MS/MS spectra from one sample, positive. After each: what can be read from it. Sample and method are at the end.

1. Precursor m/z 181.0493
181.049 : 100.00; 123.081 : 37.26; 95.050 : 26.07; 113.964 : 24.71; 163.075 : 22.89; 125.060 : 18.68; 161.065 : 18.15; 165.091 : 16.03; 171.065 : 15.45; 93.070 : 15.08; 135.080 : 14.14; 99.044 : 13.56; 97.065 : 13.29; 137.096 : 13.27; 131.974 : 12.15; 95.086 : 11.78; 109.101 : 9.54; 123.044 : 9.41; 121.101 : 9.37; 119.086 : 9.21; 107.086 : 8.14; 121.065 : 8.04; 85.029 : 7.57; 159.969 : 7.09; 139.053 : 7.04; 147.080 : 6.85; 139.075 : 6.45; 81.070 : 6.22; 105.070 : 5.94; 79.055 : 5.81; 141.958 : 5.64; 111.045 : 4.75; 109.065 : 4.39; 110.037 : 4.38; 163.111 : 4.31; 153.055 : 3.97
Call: Composition C9H9O4+; not identified further. It comes off at 109 s.

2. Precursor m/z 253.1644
103.076 : 100.00 "C5H11O2+ from *CCOCCOC"; 89.060 : 75.93 "C4H9O2+ (loss of C7H16O4)"; 133.086 : 35.03; 147.101 : 17.99 "C7H15O3+ from *CCOCCOCCOC"; 253.165 : 10.86 "C11H25O6+ precursor"; 235.096 : 6.86; 177.112 : 5.57 "C8H17O4+ (loss of C3H8O2)"; 104.079 : 5.30; 87.045 : 5.00 "C4H7O2+ (loss of C7H18O4)"; 109.065 : 4.64 "C7H9O+ (loss of C4H16O5)"; 99.044 : 4.61 "C5H7O2+ (loss of C6H18O4)"; 95.050 : 4.50 "C6H7O+ (loss of C5H18O5)"; 90.063 : 3.19; 217.086 : 3.16
Call: Likely 2,5,8,11,14-Pentaoxahexadecan-16-ol, COCCOCCOCCOCCOCCO (C11H24O6, [M+H]+). Class: Organooxygen compounds. Estimated probability 0.82. It comes off at 109 s.
Chance of each structure for C11H24O6 [M+H]+: 2,5,8,11,14-Pentaoxahexadecan-16-ol, COCCOCCOCCOCCOCCO (0.82); something else (0.18)

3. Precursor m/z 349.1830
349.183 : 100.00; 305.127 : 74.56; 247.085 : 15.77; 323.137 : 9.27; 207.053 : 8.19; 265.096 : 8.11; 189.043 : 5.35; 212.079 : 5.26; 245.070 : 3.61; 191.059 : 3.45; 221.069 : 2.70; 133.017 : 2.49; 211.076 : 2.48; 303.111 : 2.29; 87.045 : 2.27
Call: Best ion formula, uncertain: C14H30NaO8+. Another ion of the same compound would help confirm this. It comes off at 117 s.

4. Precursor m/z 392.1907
213.112 : 100.00 "C11H17O4+ (loss of C6H13NO5)"; 167.070 : 68.95 "C9H11O3+"; 149.023 : 62.35 "C8H5O3+"; 163.075 : 38.82 "C10H11O2+"; 195.101 : 35.60 "C11H15O3+ (loss of C6H15NO6)"; 214.115 : 13.88; 107.049 : 11.08 "C7H7O+"; 150.027 : 8.26; 135.080 : 7.13 "C9H11O+"; 168.074 : 6.98; 265.152 : 6.17; 167.034 : 5.97 "C8H7O4+"; 196.104 : 4.52; 164.079 : 4.46; 85.029 : 4.42 "C4H5O2+"; 231.065 : 3.12
Call: Tentatively Dihydrosyringin, COc1cc(CCCO)cc(OC)c1OC1OC(CO)C(O)C(O)C1O or a related isomer (C17H26O9, [M+NH4]+). Class: Organooxygen compounds. Estimated probability 0.62. It comes off at 109 s.
Chance of each structure for C17H26O9 [M+NH4]+: Dihydrosyringin, COc1cc(CCCO)cc(OC)c1OC1OC(CO)C(O)C(O)C1O (0.62); something else (0.38)

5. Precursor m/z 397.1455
397.146 : 100.00 "C17H26NaO9+ precursor"; 177.067 : 20.04; 167.070 : 18.70 "C9H11O3+"; 235.094 : 14.48 "C11H16NaO4+ (loss of C6H10O5)"; 234.086 : 10.46 "C11H15NaO4+•"; 287.080 : 7.21; 111.021 : 5.72; 184.073 : 5.58 "C9H12O4+•"; 301.096 : 4.05; 104.107 : 3.96; 185.042 : 3.48 "C6H10NaO5+"; 338.244 : 2.51; 97.005 : 2.24; 236.097 : 2.21; 185.083 : 2.10; 345.139 : 1.95; 178.073 : 1.90; 208.136 : 1.88; 191.085 : 1.65 "C15H11+"; 81.071 : 1.61; 86.098 : 1.31; 85.030 : 1.29; 333.137 : 1.28; 114.093 : 1.21; 139.040 : 0.95 "C7H7O3+"; 367.139 : 0.94; 235.070 : 0.80; 115.040 : 0.75; 168.075 : 0.66; 87.045 : 0.66; 244.205 : 0.65; 99.082 : 0.63; 133.051 : 0.61
Call: Likely formula C17H26O9 ([M+Na]+, ion C17H26NaO9+). This scan alone may not settle the call. Estimated probability 0.84. It comes off at 109 s.
Chance of each structure for C17H26O9 [M+Na]+: Dihydrosyringin, COc1cc(CCCO)cc(OC)c1OC1OC(CO)C(O)C(O)C1O (0.33); something else (0.67)

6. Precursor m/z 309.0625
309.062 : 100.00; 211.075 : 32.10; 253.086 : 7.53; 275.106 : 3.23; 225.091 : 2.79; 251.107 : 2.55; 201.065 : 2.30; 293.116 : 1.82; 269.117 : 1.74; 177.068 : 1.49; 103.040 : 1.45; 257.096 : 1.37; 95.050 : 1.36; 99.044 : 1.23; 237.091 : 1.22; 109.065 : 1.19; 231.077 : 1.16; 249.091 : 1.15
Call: Composition C9H20NaO6P2+; not identified further. Another ion of the same compound would help confirm this. It comes off at 117 s.

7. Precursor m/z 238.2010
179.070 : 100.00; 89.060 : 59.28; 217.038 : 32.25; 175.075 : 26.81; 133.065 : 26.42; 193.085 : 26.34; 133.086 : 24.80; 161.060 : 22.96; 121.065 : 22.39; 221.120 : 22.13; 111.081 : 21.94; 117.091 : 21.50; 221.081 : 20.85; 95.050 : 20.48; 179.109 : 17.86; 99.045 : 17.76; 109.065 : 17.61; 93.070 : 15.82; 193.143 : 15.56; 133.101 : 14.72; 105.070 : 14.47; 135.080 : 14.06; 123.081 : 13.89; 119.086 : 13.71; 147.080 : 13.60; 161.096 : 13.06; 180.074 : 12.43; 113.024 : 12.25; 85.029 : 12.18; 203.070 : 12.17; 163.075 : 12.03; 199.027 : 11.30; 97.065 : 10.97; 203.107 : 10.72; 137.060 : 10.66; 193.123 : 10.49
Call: Likely formula C11H24O4 ([M+NH4]+, ion C11H28NO4+). Some main peaks are unassigned, so the spectrum may be mixed. It comes off at 109 s.

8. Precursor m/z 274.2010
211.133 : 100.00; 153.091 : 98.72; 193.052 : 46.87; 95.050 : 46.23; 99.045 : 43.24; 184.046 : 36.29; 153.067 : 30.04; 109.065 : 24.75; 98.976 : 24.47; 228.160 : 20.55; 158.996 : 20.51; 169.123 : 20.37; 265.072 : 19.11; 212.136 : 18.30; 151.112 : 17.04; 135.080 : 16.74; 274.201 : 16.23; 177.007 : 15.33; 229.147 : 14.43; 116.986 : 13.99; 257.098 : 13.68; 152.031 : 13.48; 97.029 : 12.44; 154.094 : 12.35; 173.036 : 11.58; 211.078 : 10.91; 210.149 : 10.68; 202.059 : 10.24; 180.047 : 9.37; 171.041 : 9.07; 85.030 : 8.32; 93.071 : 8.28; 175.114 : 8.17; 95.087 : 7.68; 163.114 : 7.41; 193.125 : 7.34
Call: Best ion formula, uncertain: C14H28NO4+. It comes off at 117 s.

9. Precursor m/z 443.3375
443.338 : 100.00 "C26H43N4O2+ precursor"; 123.117 : 29.88 "C9H15+"; 370.249 : 19.26 "C22H32N3O2+ (loss of C4H11N)"; 304.202 : 17.29 "C17H26N3O2+ (loss of C9H17N)"; 287.175 : 7.47 "C17H23N2O2+ (loss of C9H20N2)"; 297.160 : 6.99; 371.252 : 6.65; 426.311 : 6.48 "C26H40N3O2+ (loss of NH3)"; 231.113 : 5.38 "C13H15N2O2+"; 140.143 : 5.08 "C9H18N+"; 305.205 : 4.39; 330.217 : 4.11 "C19H28N3O2+ (loss of C7H15N)"; 81.070 : 3.63 "C6H9+"; 124.120 : 3.31; 214.086 : 2.43 "C13H12NO2+"; 427.315 : 2.32; 353.222 : 1.96; 288.177 : 1.60; 298.162 : 1.50; 148.039 : 1.35 "C8H6NO2+"; 257.128 : 1.06; 331.221 : 1.02; 232.116 : 0.92
Call: [M+H]+ of C26H42N4O2; probably CC1(C)CC(NC(=O)c2cccc(C(=O)NC3CC(C)(C)NC(C)(C)C3)c2)CC(C)(C)N1 or a near isomer. Class: Benzene and substituted derivatives. Estimated probability 0.74. It comes off at 113 s.
Chance of each structure for C26H42N4O2 [M+H]+: CC1(C)CC(NC(=O)c2cccc(C(=O)NC3CC(C)(C)NC(C)(C)C3)c2)CC(C)(C)N1 (0.36); CC1(C)CC(NC(=O)c2ccc(C(=O)NC3CC(C)(C)NC(C)(C)C3)cc2)CC(C)(C)N1 (0.25); something else (0.39)

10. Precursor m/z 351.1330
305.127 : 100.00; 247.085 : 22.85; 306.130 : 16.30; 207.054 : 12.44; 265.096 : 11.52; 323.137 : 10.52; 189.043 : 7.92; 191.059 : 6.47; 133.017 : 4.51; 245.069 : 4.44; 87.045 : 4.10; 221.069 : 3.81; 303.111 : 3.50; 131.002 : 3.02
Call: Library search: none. No formula scored well. Mass differences fit CO to 323.137, CH2O2 to 305.127. It comes off at 117 s.

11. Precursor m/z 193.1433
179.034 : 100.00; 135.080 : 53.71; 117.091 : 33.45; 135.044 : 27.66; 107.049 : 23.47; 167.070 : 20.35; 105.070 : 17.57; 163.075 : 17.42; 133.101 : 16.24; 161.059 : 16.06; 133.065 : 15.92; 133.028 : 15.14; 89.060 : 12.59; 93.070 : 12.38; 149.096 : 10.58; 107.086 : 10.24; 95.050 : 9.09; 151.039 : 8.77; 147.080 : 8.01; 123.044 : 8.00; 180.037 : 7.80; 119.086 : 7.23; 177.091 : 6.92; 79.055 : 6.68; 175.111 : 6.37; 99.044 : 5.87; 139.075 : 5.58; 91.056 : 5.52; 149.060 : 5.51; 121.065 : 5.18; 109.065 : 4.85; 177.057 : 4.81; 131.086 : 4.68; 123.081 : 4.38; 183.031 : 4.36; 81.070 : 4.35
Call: Likely formula C9H20O4 ([M+H]+, ion C9H21O4+). Some main peaks are unassigned, so the spectrum may be mixed. It comes off at 110 s.

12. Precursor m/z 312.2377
133.086 : 100.00; 267.180 : 75.20 "C12H27O6+ (loss of C2H7N)"; 115.076 : 48.29 "C6H11O2+ (loss of C8H23NO4)"; 89.060 : 46.83 "C4H9O2+"; 191.128 : 41.06; 75.045 : 28.10 "C3H7O2+"; 173.117 : 25.85; 99.081 : 16.70 "C6H11O+"; 297.191 : 15.93; 113.060 : 15.14 "C6H9O2+ (loss of C8H25NO4)"; 268.183 : 12.60; 225.091 : 10.17; 97.065 : 9.50 "C6H9O+"; 209.138 : 7.22 "C9H21O5+ (loss of C5H13NO)"; 87.044 : 6.76 "C4H7O2+"; 177.112 : 5.37; 239.148 : 5.21 "C10H23O6+ (loss of C4H11N)"; 134.089 : 4.98; 116.079 : 4.17; 192.131 : 4.15; 312.240 : 3.55 "C14H34NO6+ precursor"; 131.070 : 3.52; 289.944 : 3.48; 135.044 : 3.45; 91.040 : 3.34; 103.076 : 3.23; 174.120 : 3.15; 249.169 : 3.09; 201.043 : 3.06; 153.067 : 3.06
Call: Likely formula C14H30O6 ([M+NH4]+, ion C14H34NO6+). Estimated probability 0.76. It comes off at 115 s.

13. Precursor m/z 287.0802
177.067 : 100.00 "C7H14O3P+ from *CC1(CC)COP(C)(=O)OC1"; 97.005 : 18.54 "CH6O3P+ (loss of C8H15O3P)"; 287.081 : 16.09 "C9H21O6P2+ precursor"; 99.081 : 10.13 "C6H11O+ (loss of C3H10O5P2)"; 81.070 : 9.66 "C6H9+"; 178.071 : 9.27; 135.021 : 6.13 "C4H8O3P+ (loss of C5H13O3P)"; 111.021 : 5.50 "C2H8O3P+ (loss of C7H13O3P)"; 123.044 : 4.91 "C7H7O2+ (loss of C2H14O4P2)"; 185.081 : 4.45; 79.055 : 3.33; 148.039 : 3.30
Call: Likely CCC1(COP(C)(=O)OC)COP(C)(=O)OC1 (C9H20O6P2, [M+H]+). Class: Organooxygen compounds. Estimated probability 0.76. It comes off at 111 s.
Chance of each structure for C9H20O6P2 [M+H]+: CCC1(COP(C)(=O)OC)COP(C)(=O)OC1 (0.76); something else (0.24)

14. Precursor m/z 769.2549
139.039 : 100.00 "C7H7O3+"; 185.081 : 81.79 "C9H13O4+"; 123.044 : 48.97 "C7H7O2+"; 291.086 : 44.17 "C15H15O6+"; 165.055 : 22.61 "C9H9O3+"; 147.044 : 11.69 "C9H7O2+"; 153.055 : 9.05 "C8H9O3+"; 292.090 : 8.67; 186.084 : 8.42; 140.042 : 7.59; 207.065 : 6.37 "C11H11O4+"; 124.048 : 4.50; 151.039 : 4.39 "C8H7O3+"; 397.145 : 3.18; 197.081 : 3.05
Call: Best ion formula, uncertain: C35H45O19+. Estimated probability 0.67. It comes off at 107 s.

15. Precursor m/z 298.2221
89.060 : 100.00 "C4H9O2+"; 253.164 : 87.11 "C11H25O6+ (loss of C2H7N)"; 133.086 : 74.95; 263.091 : 57.86; 103.076 : 46.31 "C5H11O2+ (loss of C8H21NO4)"; 197.081 : 40.87; 283.175 : 39.48; 194.057 : 26.46; 298.223 : 23.07 "C13H32NO6+ precursor"; 87.045 : 22.33 "C4H7O2+"; 81.034 : 20.41 "C5H5O+"; 147.101 : 19.79 "C7H15O3+ (loss of C6H17NO3)"; 177.112 : 18.86; 251.091 : 17.71; 195.125 : 16.20; 254.168 : 15.75; 182.057 : 14.47; 281.106 : 14.26; 209.080 : 14.10; 221.080 : 12.77; 223.096 : 11.87; 206.057 : 10.63; 281.141 : 10.06; 192.077 : 9.53; 99.044 : 9.45 "C5H7O2+ (loss of C8H25NO4)"; 235.097 : 8.69; 268.070 : 8.17; 185.081 : 7.77; 264.095 : 7.35; 170.057 : 7.32; 95.050 : 7.31 "C6H7O+"; 220.073 : 7.18; 81.071 : 6.85 "C6H9+"; 181.086 : 5.93; 223.061 : 5.63; 219.065 : 5.51
Call: Likely formula C13H28O6 ([M+NH4]+, ion C13H32NO6+). Estimated probability 0.81. It comes off at 108 s.

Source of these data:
Source given for the study: environmental samples
Acquired on: Q Exactive
Preparation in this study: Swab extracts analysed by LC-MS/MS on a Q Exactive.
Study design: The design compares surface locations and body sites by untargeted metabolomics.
Sample: material: car surface swab; area: Driver
Dataset: MS Human habitat Group 3
